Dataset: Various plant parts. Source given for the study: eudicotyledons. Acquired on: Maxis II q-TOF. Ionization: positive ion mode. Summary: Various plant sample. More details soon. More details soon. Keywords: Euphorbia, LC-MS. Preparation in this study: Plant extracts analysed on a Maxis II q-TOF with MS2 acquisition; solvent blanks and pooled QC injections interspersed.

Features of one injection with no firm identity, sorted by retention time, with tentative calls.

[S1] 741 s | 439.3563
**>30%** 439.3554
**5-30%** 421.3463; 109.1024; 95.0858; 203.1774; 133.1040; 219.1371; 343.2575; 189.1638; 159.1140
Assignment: Composition C30H47O2+; not identified further.

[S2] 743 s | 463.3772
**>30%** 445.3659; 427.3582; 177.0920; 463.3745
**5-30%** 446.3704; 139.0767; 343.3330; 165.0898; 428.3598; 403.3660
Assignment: Best ion formula, uncertain: C29H51O4+. Another ion of the same compound would help confirm this.

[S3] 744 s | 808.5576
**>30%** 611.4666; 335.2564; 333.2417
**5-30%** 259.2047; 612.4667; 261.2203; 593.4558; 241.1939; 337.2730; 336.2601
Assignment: No confident formula. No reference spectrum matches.

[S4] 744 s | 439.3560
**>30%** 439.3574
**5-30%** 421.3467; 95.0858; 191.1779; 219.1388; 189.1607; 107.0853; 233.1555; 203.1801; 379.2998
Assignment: Composition C30H47O2+; not identified further.

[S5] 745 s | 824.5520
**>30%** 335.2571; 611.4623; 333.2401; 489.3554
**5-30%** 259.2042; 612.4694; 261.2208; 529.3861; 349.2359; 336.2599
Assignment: No confident formula. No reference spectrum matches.

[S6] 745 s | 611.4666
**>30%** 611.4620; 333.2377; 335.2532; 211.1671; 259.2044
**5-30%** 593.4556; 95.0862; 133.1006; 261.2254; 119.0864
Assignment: Composition C39H63O5+; not identified further.

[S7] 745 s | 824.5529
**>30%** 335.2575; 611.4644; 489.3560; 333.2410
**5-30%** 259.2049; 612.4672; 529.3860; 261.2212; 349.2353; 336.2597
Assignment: No confident formula. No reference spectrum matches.

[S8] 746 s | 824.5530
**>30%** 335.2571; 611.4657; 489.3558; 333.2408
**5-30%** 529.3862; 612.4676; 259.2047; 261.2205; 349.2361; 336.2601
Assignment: No confident formula. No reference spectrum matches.

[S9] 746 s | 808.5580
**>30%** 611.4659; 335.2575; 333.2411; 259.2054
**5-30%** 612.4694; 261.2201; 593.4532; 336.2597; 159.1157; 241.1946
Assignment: Small ions: 159.1157 C12H15+. No confident formula. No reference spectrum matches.

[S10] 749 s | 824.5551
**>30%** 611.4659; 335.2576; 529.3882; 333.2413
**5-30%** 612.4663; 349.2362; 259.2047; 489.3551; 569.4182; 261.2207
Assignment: No confident formula. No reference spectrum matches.

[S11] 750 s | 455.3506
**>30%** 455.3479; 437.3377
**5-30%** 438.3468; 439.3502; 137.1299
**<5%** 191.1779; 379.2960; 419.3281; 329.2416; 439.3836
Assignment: C30H47O3+; most likely C30H46O3 as [M+H]+. No structure assigned. (p = 0.84).
Assigned peaks: 455.3479: C30H47O3+ precursor | 438.3468: C30H46O2+• | 437.3377: C30H45O2+ (loss of H2O) | 419.3281: C30H43O+ (loss of 2 H2O) | 191.1779: C14H23+

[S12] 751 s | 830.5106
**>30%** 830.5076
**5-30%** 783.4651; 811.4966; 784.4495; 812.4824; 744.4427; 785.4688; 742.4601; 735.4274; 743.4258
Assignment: No confident formula. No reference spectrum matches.

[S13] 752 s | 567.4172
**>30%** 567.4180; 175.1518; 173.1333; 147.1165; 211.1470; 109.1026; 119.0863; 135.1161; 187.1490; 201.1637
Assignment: Composition C40H55O2+; not identified further.

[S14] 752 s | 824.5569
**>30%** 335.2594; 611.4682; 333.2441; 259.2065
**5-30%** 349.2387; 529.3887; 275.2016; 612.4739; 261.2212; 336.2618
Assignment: No confident formula. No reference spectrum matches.

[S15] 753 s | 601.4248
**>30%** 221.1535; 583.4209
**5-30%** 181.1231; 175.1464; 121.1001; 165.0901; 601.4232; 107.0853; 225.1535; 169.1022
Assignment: Best ion formula, uncertain: C40H57O4+. This scan alone may not settle the call. (p = 0.87).
Assigned peaks: 601.4232: C40H57O4+ precursor | 221.1535: C14H21O2+ | 165.0901: C10H13O2+ | 107.0853: C8H11+

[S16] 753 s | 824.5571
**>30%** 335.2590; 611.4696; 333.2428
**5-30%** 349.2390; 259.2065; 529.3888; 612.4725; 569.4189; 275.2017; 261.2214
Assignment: No confident formula. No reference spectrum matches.

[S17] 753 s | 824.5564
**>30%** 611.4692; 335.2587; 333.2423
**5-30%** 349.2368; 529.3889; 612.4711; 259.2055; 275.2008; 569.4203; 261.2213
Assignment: No confident formula. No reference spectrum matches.

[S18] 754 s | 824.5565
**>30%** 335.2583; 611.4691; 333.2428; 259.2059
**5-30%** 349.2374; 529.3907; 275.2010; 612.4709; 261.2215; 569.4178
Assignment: No confident formula. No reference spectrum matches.

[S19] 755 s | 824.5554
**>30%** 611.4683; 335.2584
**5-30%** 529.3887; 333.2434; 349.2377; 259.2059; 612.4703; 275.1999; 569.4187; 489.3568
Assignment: No confident formula. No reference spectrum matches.

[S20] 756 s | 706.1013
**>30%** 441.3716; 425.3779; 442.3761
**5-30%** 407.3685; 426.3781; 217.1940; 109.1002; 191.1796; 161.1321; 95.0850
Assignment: Small ions: 109.1002 C8H13+, 95.0850 C7H11+. No confident formula. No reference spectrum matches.

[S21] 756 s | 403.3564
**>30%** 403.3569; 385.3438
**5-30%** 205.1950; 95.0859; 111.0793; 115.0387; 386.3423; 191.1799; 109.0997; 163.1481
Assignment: C27H47O2+; most likely C27H46O2 as [M+H]+. No structure assigned. (p = 0.84).
Assigned peaks: 403.3569: C27H47O2+ precursor | 385.3438: C27H45O+ (loss of H2O) | 205.1950: C15H25+ (loss of C12H22O2) | 163.1481: C12H19+ | 111.0793: C7H11O+ | 95.0859: C7H11+

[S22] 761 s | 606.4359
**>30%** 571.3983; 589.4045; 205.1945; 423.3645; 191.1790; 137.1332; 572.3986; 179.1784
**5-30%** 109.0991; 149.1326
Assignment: Precursor loses H2O + NH3 to 571.3983. No confident formula. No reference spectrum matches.

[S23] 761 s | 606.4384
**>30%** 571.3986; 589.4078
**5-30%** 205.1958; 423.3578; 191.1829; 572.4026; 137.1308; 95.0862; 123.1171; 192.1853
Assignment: No confident formula. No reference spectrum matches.

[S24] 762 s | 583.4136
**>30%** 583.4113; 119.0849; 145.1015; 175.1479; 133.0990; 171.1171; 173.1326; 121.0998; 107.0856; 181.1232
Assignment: C40H55O3+; most likely C40H54O3 as [M+H]+. No structure assigned. Class: Prenol lipids. This scan alone may not settle the call. (p = 0.88).
Assigned peaks: 583.4113: C40H55O3+ precursor | 171.1171: C13H15+ | 145.1015: C11H13+ | 119.0849: C9H11+ | 107.0856: C8H11+

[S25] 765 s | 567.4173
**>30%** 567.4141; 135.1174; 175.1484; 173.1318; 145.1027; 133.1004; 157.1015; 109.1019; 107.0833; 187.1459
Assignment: No confident formula. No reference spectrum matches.

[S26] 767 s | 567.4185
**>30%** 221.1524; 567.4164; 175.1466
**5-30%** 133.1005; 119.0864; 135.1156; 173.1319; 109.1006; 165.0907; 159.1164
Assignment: C40H55O2+; most likely C40H54O2 as [M+H]+. No structure assigned. Class: Prenol lipids. (p = 0.83).
Assigned peaks: 567.4164: C40H55O2+ precursor | 221.1524: C14H21O2+ | 165.0907: C10H13O2+ | 159.1164: C12H15+ | 109.1006: C8H13+

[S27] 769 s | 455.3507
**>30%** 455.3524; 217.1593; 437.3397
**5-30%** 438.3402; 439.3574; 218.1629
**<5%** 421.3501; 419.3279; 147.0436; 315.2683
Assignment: Composition C30H47O3+; not identified further.

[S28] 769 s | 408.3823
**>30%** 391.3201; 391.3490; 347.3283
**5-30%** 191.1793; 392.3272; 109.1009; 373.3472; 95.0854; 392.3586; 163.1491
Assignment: Composition C26H50NO2+; not identified further. This scan alone may not settle the call. Much of the strong signal is not assigned to this ion.

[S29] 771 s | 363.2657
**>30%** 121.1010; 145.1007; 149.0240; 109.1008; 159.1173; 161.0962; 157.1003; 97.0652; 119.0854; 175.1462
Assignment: Best ion formula, uncertain: C26H35O+. May be an in-source fragment. (p = 0.87).
Assigned peaks: 161.0962: C11H13O+ | 157.1003: C12H13+ | 145.1007: C11H13+ | 119.0854: C9H11+ | 109.1008: C8H13+ | 97.0652: C6H9O+

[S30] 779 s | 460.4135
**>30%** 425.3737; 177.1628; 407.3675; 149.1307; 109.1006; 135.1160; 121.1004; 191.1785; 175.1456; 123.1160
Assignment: C30H54NO2+; most likely C30H50O2 as [M+NH4]+. No structure assigned.
